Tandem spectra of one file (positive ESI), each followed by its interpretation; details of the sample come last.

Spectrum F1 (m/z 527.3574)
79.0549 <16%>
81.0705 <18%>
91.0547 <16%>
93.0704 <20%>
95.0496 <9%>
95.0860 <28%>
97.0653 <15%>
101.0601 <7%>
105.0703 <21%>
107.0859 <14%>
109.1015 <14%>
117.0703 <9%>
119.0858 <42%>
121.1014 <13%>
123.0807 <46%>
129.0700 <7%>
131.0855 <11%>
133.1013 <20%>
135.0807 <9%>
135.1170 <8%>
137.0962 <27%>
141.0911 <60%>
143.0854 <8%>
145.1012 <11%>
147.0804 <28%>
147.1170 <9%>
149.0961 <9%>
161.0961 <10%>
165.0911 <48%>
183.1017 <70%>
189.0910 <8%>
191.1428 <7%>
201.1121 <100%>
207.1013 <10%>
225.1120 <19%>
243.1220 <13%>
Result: Best ion formula, uncertain: C29H51O8+. (p = 0.61). Eluted at 10.3 min.
Peak assignments: 79.0549 C6H7+ | 81.0705 C6H9+ | 91.0547 C7H7+ | 93.0704 C7H9+ | 95.0496 C6H7O+ | 95.0860 C7H11+ | 97.0653 C6H9O+ | 101.0601 C5H9O2+ | 105.0703 C8H9+ | 107.0859 C8H11+ | 109.1015 C8H13+ | 117.0703 C9H9+ | 119.0858 C9H11+ | 121.1014 C9H13+ | 123.0807 C8H11O+ | 129.0700 C10H9+ | 131.0855 C10H11+ | 133.1013 C10H13+ | 135.0807 C9H11O+ | 135.1170 C10H15+ | 137.0962 C9H13O+ | 141.0911 C8H13O2+ | 143.0854 C11H11+ | 145.1012 C11H13+ | 147.0804 C10H11O+ | 147.1170 C11H15+ | 149.0961 C10H13O+ | 161.0961 C11H13O+ | 165.0911 C10H13O2+ | 183.1017 C10H15O3+ | 189.0910 C12H13O2+ | 191.1428 C13H19O+ | 201.1121 C10H17O4+ | 207.1013 C12H15O3+ | 225.1120 C12H17O4+

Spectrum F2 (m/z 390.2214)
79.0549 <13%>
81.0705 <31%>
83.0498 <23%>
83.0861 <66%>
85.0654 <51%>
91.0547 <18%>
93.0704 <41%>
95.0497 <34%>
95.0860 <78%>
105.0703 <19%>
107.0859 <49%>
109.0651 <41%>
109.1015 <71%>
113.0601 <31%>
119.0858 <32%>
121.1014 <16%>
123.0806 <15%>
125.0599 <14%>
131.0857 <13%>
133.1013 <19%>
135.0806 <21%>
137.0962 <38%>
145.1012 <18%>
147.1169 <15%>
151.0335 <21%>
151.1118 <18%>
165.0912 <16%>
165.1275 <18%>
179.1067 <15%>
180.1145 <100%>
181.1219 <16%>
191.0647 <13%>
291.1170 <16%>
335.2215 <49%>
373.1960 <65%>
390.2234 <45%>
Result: Losses from the precursor: NH3 to 373.1960. Small ions: 165.1275 C11H17O+, 151.1118 C10H15O+, 147.1169 C11H15+, 145.1012 C11H13+, 137.0962 C9H13O+, 135.0806 C9H11O+, 133.1013 C10H13+, 131.0857 C10H11+, 125.0599 C7H9O2+, 123.0806 C8H11O+, 121.1014 C9H13+, 119.0858 C9H11+, 113.0601 C6H9O2+, 109.1015 C8H13+, 109.0651 C7H9O+, 107.0859 C8H11+, 105.0703 C8H9+, 95.0860 C7H11+, 95.0497 C6H7O+, 93.0704 C7H9+, 91.0547 C7H7+, 85.0654 C5H9O+, 83.0861 C6H11+, 83.0498 C5H7O+, 81.0705 C6H9+, 79.0549 C6H7+. Commonly read as 91.0547 (benzyl or tropylium), though other structures fit. Candidate ion formulas, none certain: C21H32N3O2S+ (91% of fragment height). Eluted at 10.5 min.

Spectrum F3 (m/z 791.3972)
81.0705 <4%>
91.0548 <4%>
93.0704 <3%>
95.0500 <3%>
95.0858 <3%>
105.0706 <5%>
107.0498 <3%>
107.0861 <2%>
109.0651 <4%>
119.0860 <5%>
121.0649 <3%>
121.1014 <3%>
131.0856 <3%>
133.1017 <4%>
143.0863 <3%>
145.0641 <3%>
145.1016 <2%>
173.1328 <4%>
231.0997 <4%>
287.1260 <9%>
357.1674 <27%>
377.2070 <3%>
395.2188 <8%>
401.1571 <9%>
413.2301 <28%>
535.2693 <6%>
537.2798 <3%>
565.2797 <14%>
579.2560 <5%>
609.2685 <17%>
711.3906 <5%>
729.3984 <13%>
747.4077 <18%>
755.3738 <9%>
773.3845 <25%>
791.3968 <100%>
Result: Best ion formula, uncertain: C43H60NaO12+. (p = 0.66). Eluted at 10.6 min.
Peak assignments: 81.0705 C6H9+ | 91.0548 C7H7+ | 93.0704 C7H9+ | 95.0500 C6H7O+ | 95.0858 C7H11+ | 105.0706 C8H9+ | 107.0498 C7H7O+ | 107.0861 C8H11+ | 109.0651 C7H9O+ | 119.0860 C9H11+ | 121.0649 C8H9O+ | 121.1014 C9H13+ | 131.0856 C10H11+ | 133.1017 C10H13+ | 143.0863 C11H11+ | 145.0641 C10H9O+ | 145.1016 C11H13+ | 173.1328 C13H17+ | 231.0997 C12H16NaO3+ | 287.1260 C15H20NaO4+ | 357.1674 C19H26NaO5+ | 395.2188 C23H32NaO4+ | 401.1571 C20H26NaO7+ | 413.2301 C23H34NaO5+ | 535.2693 C32H39O7+ | 579.2560 C31H40NaO9+ | 729.3984 C42H58NaO9+ (CH2O3 lost) | 747.4077 C42H60NaO10+ (CO2 lost) | 791.3968 precursor
Possible structures for C43H60O12 [M+Na]+ (probability): C#CCCCC(=O)OCC(C)(COC(=O)CCCC#C)COC(=O)OC(C)OC(=O)CCCC=CCC1C(O)CC(O)C1CCC(O)CCc1ccccc1, p=0.12 | not listed, p=0.88

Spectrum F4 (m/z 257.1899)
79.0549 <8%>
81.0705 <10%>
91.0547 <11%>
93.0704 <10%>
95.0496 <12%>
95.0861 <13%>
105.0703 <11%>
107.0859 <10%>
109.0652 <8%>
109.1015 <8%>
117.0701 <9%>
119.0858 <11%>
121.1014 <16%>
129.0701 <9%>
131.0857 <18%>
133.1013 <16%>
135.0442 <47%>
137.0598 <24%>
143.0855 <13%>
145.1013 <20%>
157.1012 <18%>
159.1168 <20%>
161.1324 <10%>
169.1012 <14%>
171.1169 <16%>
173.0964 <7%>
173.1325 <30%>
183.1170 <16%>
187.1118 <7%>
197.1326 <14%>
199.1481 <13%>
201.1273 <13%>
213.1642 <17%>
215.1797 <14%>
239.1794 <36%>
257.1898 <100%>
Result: Ion formula C18H25O+; adduct and structure open. (p = 0.99). Eluted at 10.6 min.
Peak assignments: 79.0549 C6H7+ | 81.0705 C6H9+ | 91.0547 C7H7+ | 93.0704 C7H9+ | 95.0496 C6H7O+ | 95.0861 C7H11+ | 105.0703 C8H9+ | 107.0859 C8H11+ | 109.0652 C7H9O+ | 109.1015 C8H13+ | 117.0701 C9H9+ | 119.0858 C9H11+ | 121.1014 C9H13+ | 129.0701 C10H9+ | 131.0857 C10H11+ | 133.1013 C10H13+ | 143.0855 C11H11+ | 145.1013 C11H13+ | 157.1012 C12H13+ | 159.1168 C12H15+ (C6H10O lost) | 161.1324 C12H17+ (C6H8O lost) | 169.1012 C13H13+ (C5H12O lost) | 171.1169 C13H15+ (C5H10O lost) | 173.0964 C12H13O+ (C6H12 lost) | 173.1325 C13H17+ (C5H8O lost) | 183.1170 C14H15+ (C4H10O lost) | 187.1118 C13H15O+ (C5H10 lost) | 197.1326 C15H17+ (C3H8O lost) | 199.1481 C15H19+ (C3H6O lost) | 201.1273 C14H17O+ (C4H8 lost) | 213.1642 C16H21+ (C2H4O lost) | 215.1797 C16H23+ (C2H2O lost) | 239.1794 C18H23+ (H2O lost) | 257.1898 precursor

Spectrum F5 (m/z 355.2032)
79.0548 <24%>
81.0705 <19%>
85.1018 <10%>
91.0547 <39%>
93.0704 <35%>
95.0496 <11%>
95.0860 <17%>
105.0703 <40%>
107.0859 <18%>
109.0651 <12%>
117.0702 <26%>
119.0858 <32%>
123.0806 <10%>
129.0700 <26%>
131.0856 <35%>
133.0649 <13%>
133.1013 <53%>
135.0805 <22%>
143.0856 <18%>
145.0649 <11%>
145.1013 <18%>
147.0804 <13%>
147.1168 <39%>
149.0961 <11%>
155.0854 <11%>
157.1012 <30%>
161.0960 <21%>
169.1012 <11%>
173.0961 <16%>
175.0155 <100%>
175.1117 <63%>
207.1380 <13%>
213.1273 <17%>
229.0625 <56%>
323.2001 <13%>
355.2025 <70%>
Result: Likely formula C19H31O4P ([M+H]+, ion C19H32O4P+). A better scan would help confirm this. (p = 0.86). Eluted at 10.7 min.
Peak assignments: 79.0548 C6H7+ | 81.0705 C6H9+ | 85.1018 C6H13+ | 91.0547 C7H7+ | 93.0704 C7H9+ | 95.0496 C6H7O+ | 95.0860 C7H11+ | 105.0703 C8H9+ | 107.0859 C8H11+ | 109.0651 C7H9O+ | 117.0702 C9H9+ | 119.0858 C9H11+ | 123.0806 C8H11O+ | 129.0700 C10H9+ | 131.0856 C10H11+ | 133.0649 C9H9O+ | 133.1013 C10H13+ | 135.0805 C9H11O+ | 143.0856 C11H11+ | 145.0649 C10H9O+ | 145.1013 C11H13+ | 147.0804 C10H11O+ | 147.1168 C11H15+ | 149.0961 C10H13O+ | 155.0854 C12H11+ | 157.1012 C12H13+ | 161.0960 C11H13O+ | 169.1012 C13H13+ | 173.0961 C12H13O+ | 175.0155 C6H8O4P+ | 175.1117 C12H15O+ | 229.0625 C10H14O4P+ | 355.2025 precursor

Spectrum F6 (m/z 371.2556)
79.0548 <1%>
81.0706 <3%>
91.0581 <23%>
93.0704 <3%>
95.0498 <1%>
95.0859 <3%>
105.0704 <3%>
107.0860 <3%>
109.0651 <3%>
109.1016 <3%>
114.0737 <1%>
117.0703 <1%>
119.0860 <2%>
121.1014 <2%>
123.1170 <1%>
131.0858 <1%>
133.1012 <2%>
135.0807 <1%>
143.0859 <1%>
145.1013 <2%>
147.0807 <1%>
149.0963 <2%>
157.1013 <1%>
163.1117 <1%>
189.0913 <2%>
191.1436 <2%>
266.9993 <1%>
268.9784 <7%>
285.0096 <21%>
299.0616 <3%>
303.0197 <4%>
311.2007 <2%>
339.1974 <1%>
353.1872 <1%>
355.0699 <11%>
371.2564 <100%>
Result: Ion formula C22H36NaO3+; adduct and structure open. Another ion of the same compound would help confirm this. Eluted at 10.8 min.

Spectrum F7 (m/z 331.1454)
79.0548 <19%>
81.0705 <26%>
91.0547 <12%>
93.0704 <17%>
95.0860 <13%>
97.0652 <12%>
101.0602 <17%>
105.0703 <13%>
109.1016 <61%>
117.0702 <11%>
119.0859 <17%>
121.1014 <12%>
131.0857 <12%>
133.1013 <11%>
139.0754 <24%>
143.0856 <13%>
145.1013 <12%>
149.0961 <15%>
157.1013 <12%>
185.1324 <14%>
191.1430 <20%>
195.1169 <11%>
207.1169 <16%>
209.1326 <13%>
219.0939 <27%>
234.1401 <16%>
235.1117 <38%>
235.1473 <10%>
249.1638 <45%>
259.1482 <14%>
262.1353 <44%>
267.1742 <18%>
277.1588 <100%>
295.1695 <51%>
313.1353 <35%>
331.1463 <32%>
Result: Best ion formula, uncertain: C20H24ClO2+. (p = 0.83). Eluted at 10.8 min.
Peak assignments: 79.0548 C6H7+ | 81.0705 C6H9+ | 91.0547 C7H7+ | 93.0704 C7H9+ | 95.0860 C7H11+ | 97.0652 C6H9O+ | 101.0602 C5H9O2+ | 105.0703 C8H9+ | 109.1016 C8H13+ | 117.0702 C9H9+ | 119.0859 C9H11+ | 121.1014 C9H13+ | 131.0857 C10H11+ | 133.1013 C10H13+ | 139.0754 C8H11O2+ | 143.0856 C11H11+ | 145.1013 C11H13+ | 149.0961 C10H13O+ | 157.1013 C12H13+ | 185.1324 C14H17+ | 191.1430 C13H19O+ | 195.1169 C15H15+ | 207.1169 C16H15+ | 209.1326 C16H17+ | 219.0939 C14H16Cl+ | 234.1401 C18H18+• | 235.1117 C17H15O+ (C3H9ClO lost) | 249.1638 C19H21+ (CH3ClO2 lost) | 259.1482 C20H19+ (H5ClO2 lost) | 267.1742 C19H23O+ (CHClO lost) | 277.1588 C20H21O+ (H3ClO lost) | 295.1695 C20H23O2+ (HCl lost) | 313.1353 C20H22ClO+ (H2O lost) | 331.1463 precursor
Possible structures (probability): C=C1CC2C(CCC3(C)C(=O)CCC23)C2(C)C=CC(=O)C(Cl)=C12 as [M+H]+, p=0.14 | Amadinone, CC(=O)C1(O)CCC2C3C=C(Cl)C4=CC(=O)CCC4C3CCC21C as [M+H-H2O]+, p=0.09 | C=C1CC2=C(Cl)C(=O)C=CC2(C)C2CCC3(C)C(=O)CCC3C12 as [M+H]+, p=0.09 | not listed, p=0.68

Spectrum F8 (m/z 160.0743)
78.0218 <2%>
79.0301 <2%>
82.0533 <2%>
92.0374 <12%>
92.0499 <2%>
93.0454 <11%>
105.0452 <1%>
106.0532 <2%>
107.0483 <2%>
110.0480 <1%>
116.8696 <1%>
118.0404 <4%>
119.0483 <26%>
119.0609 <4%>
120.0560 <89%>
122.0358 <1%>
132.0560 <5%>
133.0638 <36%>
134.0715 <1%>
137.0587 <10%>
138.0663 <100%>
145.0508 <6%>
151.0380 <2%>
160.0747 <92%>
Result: Losses from the precursor: HCN to 133.0638. Small ions: 145.0508 C7H5N4+, 132.0560 C7H6N3+, 120.0560 C6H6N3+, 93.0454 C5H5N2+. Eluted at 11.2 min.

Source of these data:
Study organism: Lingulodinium
Mass spectrometer: Q Exactive
Setting: coastal pier, red tide bloom
Method: positive mode
Material: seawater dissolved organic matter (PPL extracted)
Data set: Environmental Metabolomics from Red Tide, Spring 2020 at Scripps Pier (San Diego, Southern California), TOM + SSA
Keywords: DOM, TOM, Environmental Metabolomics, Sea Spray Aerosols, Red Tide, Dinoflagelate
